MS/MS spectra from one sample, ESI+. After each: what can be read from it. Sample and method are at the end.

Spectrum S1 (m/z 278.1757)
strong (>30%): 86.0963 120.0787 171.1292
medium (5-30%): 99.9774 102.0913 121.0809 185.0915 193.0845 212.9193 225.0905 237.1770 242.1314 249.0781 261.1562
[M+H]+ of C16H23NO3; a weak lead is Phe-C7:0, CCCCCCC(=O)NC(Cc1ccccc1)C(=O)O or something close to it. It comes off at 2.6 min.
Structure candidates for C16H23NO3 [M+H]+, most likely first: Phe-C7:0, CCCCCCC(=O)NC(Cc1ccccc1)C(=O)O: 36%; something else: 64%
Peak assignments: 86.0963 C5H12N+; 102.0913 C5H12NO+; 193.0845 C11H13O3+ (loss of C5H11N)

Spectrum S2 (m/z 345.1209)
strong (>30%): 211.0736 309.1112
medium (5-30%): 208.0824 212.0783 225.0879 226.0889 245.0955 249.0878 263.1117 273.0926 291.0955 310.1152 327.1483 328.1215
Ranked ion formulas (unconfirmed): C14H22N2O6P+ 0.19. It comes off at 2.7 min.

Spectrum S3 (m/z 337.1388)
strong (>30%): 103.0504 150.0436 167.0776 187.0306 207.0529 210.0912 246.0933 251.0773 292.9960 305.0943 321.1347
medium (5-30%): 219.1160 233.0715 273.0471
Ion formula C19H22NaO4+; adduct and structure open. Another ion of the same compound would help confirm this. It comes off at 2.7 min.

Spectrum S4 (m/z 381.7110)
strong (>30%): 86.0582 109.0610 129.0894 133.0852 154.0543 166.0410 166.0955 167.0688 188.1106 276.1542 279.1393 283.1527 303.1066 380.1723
Small ions: 86.0582 C4H8NO+. It comes off at 3.2 min.

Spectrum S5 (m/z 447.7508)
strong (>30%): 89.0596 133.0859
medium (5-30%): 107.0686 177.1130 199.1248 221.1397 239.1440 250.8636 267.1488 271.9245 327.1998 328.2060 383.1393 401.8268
Small ions: 107.0686 C4H11O3+, 89.0596 C4H9O2+. Often a marker: 89.0596 (polyethylene glycol unit); isomers are possible. It comes off at 3.3 min.

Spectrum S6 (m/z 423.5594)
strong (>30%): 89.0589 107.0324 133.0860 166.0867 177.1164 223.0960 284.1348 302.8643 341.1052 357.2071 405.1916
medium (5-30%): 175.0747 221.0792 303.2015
Small ions: 107.0324 C3H7O4+, 89.0589 C4H9O2+. Often a marker: 89.0589 (polyethylene glycol unit); isomers are possible. It comes off at 3.6 min.

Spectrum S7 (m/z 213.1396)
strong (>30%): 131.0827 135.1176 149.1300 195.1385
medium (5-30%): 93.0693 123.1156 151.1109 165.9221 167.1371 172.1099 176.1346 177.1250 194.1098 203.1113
Small ions: 135.1176 C10H15+. It comes off at 4.2 min.

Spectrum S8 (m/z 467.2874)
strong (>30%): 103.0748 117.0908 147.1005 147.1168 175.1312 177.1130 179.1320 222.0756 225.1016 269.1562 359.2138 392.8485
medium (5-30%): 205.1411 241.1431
Unassigned. It comes off at 5.1 min.

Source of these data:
Sample origin: Homo sapiens
MS platform: maXis
Study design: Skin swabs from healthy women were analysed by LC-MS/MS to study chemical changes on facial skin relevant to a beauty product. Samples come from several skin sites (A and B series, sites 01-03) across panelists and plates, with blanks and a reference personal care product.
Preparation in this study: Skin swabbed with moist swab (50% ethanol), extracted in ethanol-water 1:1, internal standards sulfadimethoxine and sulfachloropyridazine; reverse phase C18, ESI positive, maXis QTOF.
Clinical group: healthy
Method: C18 reverse phase, ESI positive, maXis
Extract: ethanol-water 1:1
Material: facial skin swab
Data set: Shiseido skin samples
MassIVE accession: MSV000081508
